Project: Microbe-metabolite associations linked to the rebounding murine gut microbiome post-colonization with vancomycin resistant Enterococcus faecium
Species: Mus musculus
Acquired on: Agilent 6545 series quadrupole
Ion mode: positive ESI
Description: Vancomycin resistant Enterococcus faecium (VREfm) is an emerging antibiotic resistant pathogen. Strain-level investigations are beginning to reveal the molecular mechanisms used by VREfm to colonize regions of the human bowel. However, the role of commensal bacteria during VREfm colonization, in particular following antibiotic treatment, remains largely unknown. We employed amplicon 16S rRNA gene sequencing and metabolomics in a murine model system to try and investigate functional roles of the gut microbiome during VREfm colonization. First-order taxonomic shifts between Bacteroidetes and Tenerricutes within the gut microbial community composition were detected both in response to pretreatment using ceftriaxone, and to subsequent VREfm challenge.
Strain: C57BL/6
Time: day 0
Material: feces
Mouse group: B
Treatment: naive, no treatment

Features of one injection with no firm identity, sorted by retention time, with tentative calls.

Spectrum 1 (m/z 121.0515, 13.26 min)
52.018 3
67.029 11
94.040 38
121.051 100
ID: Likely Purine, c1ncc2nc[nH]c2n1 (C5H4N4, [M+H]+). Estimated probability 0.86.
Possible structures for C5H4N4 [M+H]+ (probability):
Purine, c1ncc2nc[nH]c2n1: 0.86
other: 0.14
Peaks:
m/z 52.018 C3H2N+ (C2H3N3 lost)
m/z 67.029 C3H3N2+ (C2H2N2 lost)
m/z 94.040 C4H4N3+ (HCN lost)
m/z 121.051 C5H5N4+ (precursor)

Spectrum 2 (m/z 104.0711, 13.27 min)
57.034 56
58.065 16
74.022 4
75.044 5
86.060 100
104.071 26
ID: [M+H]+ of C4H9NO2; a weak lead is 3-aminoisobutanoic acid, CC(CN)C(=O)O or something close to it. Estimated probability 0.69.
Possible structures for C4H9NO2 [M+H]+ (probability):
3-aminoisobutanoic acid, CC(CN)C(=O)O: 0.39
other: 0.61
Peaks:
m/z 57.034 C3H5O+ (CH5NO lost)
m/z 58.065 C3H8N+ (CH2O2 lost)
m/z 75.044 C3H7O2+ (CH3N lost)
m/z 86.060 C4H8NO+ (H2O lost)
m/z 104.071 C4H10NO2+ (precursor)

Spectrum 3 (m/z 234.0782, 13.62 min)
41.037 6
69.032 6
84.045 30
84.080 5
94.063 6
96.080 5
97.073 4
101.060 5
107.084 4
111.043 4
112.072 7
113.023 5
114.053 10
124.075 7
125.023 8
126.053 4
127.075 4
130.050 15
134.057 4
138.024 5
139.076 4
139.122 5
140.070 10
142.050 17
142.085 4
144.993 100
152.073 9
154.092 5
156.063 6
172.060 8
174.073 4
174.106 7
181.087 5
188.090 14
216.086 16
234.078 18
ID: Likely formula C7H17NO4S ([M+Na]+, ion C7H17NNaO4S+). A better scan would help confirm this. Estimated probability 0.92.
Possible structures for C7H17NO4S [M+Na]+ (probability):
C[N+](C)(CCO)CCCS(=O)(=O)[O-]: 0.48
other: 0.52
Peaks:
m/z 69.032 C2H6NaO+ (C5H11NO3S lost)
m/z 84.045 C4H6NO+ (C3H11NaO3S lost)
m/z 84.080 C5H10N+ (C2H7NaO4S lost)
m/z 94.063 C4H9NNa+ (C3H8O4S lost)
m/z 96.080 C6H10N+ (CH7NaO4S lost)
m/z 101.060 C5H9O2+ (C2H8NNaO2S lost)
m/z 112.072 C4H11NNaO+ (C3H6O3S lost)
m/z 113.023 C5H5O3+ (C2H12NNaOS lost)
m/z 114.053 C3H9NNaO2+ (C4H8O2S lost)
m/z 124.075 C7H10NO+ (H7NaO3S lost)
m/z 126.053 C4H9NNaO2+ (C3H8O2S lost)
m/z 130.050 C5H8NO3+ (C2H9NaOS lost)
m/z 140.070 C7H10NO2+ (H7NaO2S lost)
m/z 144.993 C3H6NaO3S+ (C4H11NO lost)
m/z 152.073 C5H14NO2S+ (C2H3NaO2 lost)
m/z 156.063 C5H11NNaO3+ (C2H6OS lost)
m/z 174.073 C5H13NNaO4+ (C2H4S lost)
m/z 234.078 C7H17NNaO4S+ (precursor)

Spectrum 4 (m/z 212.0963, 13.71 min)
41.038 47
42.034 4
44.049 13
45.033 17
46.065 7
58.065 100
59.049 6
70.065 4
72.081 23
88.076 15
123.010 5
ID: Likely C[N+](C)(CCO)CCCS(=O)(=O)[O-] (C7H18NO4S, [M]+). Estimated probability 0.81.
Possible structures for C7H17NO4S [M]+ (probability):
C[N+](C)(CCO)CCCS(=O)(=O)[O-]: 0.81
other: 0.19
Peaks:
m/z 41.038 C3H5+ (C4H13NO4S lost)
m/z 44.049 C2H6N+ (C5H12O4S lost)
m/z 45.033 C2H5O+ (C5H13NO3S lost)
m/z 46.065 C2H8N+ (C5H10O4S lost)
m/z 58.065 C3H8N+ dimethyliminium
m/z 59.049 C3H7O+ (C4H11NO3S lost)
m/z 72.081 C4H10N+ (C3H8O4S lost)
m/z 88.076 C4H10NO+ (C3H8O3S lost)
m/z 123.010 C3H7O3S+ (C4H11NO lost)

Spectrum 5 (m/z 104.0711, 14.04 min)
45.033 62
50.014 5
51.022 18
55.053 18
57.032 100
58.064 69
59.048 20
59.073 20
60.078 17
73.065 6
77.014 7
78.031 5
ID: Ion formula C4H10NO2+; adduct and structure open. Estimated probability 1.00.
Peaks:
m/z 45.033 C2H5O+ (C2H5NO lost)
m/z 51.022 C4H3+ (2 H2O + NH3 lost)
m/z 58.064 C3H8N+ (CH2O2 lost)
m/z 59.048 C3H7O+ (CH3NO lost)

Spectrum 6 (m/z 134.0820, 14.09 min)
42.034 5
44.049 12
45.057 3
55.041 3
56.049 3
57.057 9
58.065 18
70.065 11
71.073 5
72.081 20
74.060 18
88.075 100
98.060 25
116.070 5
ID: [M+H]+ of C5H11NO3; best candidate, uncertain: CN(C)C(CO)C(=O)O. Likely class: Carboxylic acids and derivatives. Estimated probability 0.62.
Possible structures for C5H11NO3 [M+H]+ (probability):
CN(C)C(CO)C(=O)O: 0.62
other: 0.38
Peaks:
m/z 42.034 C2H4N+ (C3H8O3 lost)
m/z 44.049 C2H6N+ (C3H6O3 lost)
m/z 58.065 C3H8N+ (C2H4O3 lost)
m/z 70.065 C4H8N+ (CH2O2 + H2O lost)
m/z 72.081 C4H10N+ (CH2O3 lost)
m/z 74.060 C3H8NO+ (C2H4O2 lost)
m/z 88.075 C4H10NO+ (CH2O2 lost)
m/z 98.060 C5H8NO+ (2 H2O lost)
m/z 116.070 C5H10NO2+ (H2O lost)

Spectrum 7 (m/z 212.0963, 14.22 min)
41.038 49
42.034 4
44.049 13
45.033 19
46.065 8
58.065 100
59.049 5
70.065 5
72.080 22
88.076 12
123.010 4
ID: Likely C[N+](C)(CCO)CCCS(=O)(=O)[O-] (C7H18NO4S, [M]+). Estimated probability 0.81.
Possible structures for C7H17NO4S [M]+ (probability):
C[N+](C)(CCO)CCCS(=O)(=O)[O-]: 0.81
other: 0.19
Peaks:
m/z 41.038 C3H5+ (C4H13NO4S lost)
m/z 44.049 C2H6N+ (C5H12O4S lost)
m/z 45.033 C2H5O+ (C5H13NO3S lost)
m/z 46.065 C2H8N+ (C5H10O4S lost)
m/z 58.065 C3H8N+ dimethyliminium
m/z 59.049 C3H7O+ (C4H11NO3S lost)
m/z 70.065 C4H8N+ (C3H10O4S lost)
m/z 72.080 C4H10N+ (C3H8O4S lost)
m/z 88.076 C4H10NO+ (C3H8O3S lost)
m/z 123.010 C3H7O3S+ (C4H11NO lost)

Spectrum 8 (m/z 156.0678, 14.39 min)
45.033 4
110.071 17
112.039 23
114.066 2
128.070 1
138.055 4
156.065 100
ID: Likely formula C7H9NO3 ([M+H]+, ion C7H10NO3+). Estimated probability 0.82.
Peaks:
m/z 45.033 C2H5O+ (C5H5NO2 lost)
m/z 112.039 C5H6NO2+ (C2H4O lost)
m/z 138.055 C7H8NO2+ (H2O lost)
m/z 156.065 C7H10NO3+ (precursor)

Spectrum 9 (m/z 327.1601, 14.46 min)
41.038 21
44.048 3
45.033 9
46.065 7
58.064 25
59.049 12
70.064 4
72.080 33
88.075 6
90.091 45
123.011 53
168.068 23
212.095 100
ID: Small ions: 90.091 C4H12NO+, 88.075 C4H10NO+, 72.080 C4H10N+, 59.049 C3H7O+, 46.065 C2H8N+. Ranked ion formulas (unconfirmed): C12H27N2O6S+ (73% of fragment height). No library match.

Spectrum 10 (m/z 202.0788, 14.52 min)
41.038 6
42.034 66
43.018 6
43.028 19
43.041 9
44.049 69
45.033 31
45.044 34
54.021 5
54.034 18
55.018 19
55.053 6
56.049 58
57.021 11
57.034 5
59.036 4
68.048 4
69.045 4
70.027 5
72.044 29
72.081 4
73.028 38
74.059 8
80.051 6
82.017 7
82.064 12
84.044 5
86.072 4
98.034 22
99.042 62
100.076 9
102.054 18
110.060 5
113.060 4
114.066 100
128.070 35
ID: Small ions: 73.028 C3H5O2+, 72.044 C3H6NO+, 45.033 C2H5O+, 44.049 C2H6N+, 43.018 C2H3O+, 42.034 C2H4N+. No confident formula. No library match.

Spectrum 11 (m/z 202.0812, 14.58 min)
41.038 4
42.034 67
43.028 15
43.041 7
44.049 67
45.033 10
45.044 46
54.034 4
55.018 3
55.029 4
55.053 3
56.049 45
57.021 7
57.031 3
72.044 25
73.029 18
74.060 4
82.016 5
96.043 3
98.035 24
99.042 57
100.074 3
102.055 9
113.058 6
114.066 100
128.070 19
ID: Small ions: 128.070 C6H10NO2+, 114.066 C4H8N3O+, 102.055 C4H8NO2+, 98.035 C3H4N3O+, 73.029 C3H5O2+, 72.044 C3H6NO+, 56.049 C3H6N+, 45.033 C2H5O+, 44.049 C2H6N+, 42.034 C2H4N+. No confident formula. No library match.

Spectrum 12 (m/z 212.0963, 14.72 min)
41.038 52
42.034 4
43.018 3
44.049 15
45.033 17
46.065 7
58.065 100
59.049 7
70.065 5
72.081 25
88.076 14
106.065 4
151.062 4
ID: Likely C[N+](C)(CCO)CCCS(=O)(=O)[O-] (C7H18NO4S, [M]+). Likely class: Organic sulfonic acids and derivatives. Estimated probability 0.81.
Possible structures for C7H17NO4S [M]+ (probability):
C[N+](C)(CCO)CCCS(=O)(=O)[O-]: 0.81
other: 0.19
Peaks:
m/z 41.038 C3H5+ (C4H13NO4S lost)
m/z 44.049 C2H6N+ (C5H12O4S lost)
m/z 45.033 C2H5O+ (C5H13NO3S lost)
m/z 46.065 C2H8N+ (C5H10O4S lost)
m/z 58.065 C3H8N+ dimethyliminium
m/z 59.049 C3H7O+ (C4H11NO3S lost)
m/z 70.065 C4H8N+ (C3H10O4S lost)
m/z 72.081 C4H10N+ (C3H8O4S lost)
m/z 88.076 C4H10NO+ (C3H8O3S lost)

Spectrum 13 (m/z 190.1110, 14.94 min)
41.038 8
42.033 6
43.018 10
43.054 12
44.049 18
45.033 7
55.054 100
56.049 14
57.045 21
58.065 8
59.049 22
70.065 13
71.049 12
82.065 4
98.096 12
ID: Small ions: 98.096 C6H12N+, 70.065 C4H8N+, 58.065 C3H8N+, 57.045 C2H5N2+, 56.049 C3H6N+, 55.054 C4H7+, 43.054 C3H7+, 42.033 C2H4N+, 41.038 C3H5+. No confident formula. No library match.

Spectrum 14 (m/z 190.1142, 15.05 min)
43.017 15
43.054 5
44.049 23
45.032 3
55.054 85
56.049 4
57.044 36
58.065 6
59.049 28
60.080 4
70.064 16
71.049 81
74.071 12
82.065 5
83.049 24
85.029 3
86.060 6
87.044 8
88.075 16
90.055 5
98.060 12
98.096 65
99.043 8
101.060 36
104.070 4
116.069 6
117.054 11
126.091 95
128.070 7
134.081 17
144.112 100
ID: No confident formula. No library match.

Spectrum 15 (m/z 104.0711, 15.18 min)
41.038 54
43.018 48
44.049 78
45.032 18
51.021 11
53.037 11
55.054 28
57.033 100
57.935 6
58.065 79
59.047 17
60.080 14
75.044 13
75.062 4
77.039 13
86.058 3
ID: [M+H]+ of C4H9NO2; probably 3-aminoisobutanoic acid, CC(CN)C(=O)O or a near isomer. Likely class: Carboxylic acids and derivatives. Estimated probability 0.77.
Possible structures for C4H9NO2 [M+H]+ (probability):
3-aminoisobutanoic acid, CC(CN)C(=O)O: 0.44
other: 0.56
Peaks:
m/z 41.038 C3H5+ (CH5NO2 lost)
m/z 43.018 C2H3O+ (C2H7NO lost)
m/z 44.049 C2H6N+ (C2H4O2 lost)
m/z 57.033 C3H5O+ (CH5NO lost)
m/z 58.065 C3H8N+ (CH2O2 lost)
m/z 60.080 C3H10N+ (CO2 lost)
m/z 75.044 C3H7O2+ (CH3N lost)

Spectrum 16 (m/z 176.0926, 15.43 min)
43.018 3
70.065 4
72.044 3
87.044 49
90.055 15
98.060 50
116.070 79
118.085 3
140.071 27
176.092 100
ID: Likely Spermidic acid, O=C(O)CCCNCCC(=O)O (C7H13NO4, [M+H]+). Estimated probability 0.71.
Possible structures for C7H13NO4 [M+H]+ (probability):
Spermidic acid, O=C(O)CCCNCCC(=O)O: 0.71
other: 0.29
Peaks:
m/z 70.065 C4H8N+ (C3H6O4 lost)
m/z 72.044 C3H6NO+ (C4H8O3 lost)
m/z 87.044 C4H7O2+ (piece *CCCC(=O)O)
m/z 90.055 C3H8NO2+ (C4H6O2 lost)
m/z 98.060 C5H8NO+ (C2H6O3 lost)
m/z 116.070 C5H10NO2+ (C2H4O2 lost)
m/z 140.071 C7H10NO2+ (2 H2O lost)
m/z 176.092 C7H14NO4+ (precursor)
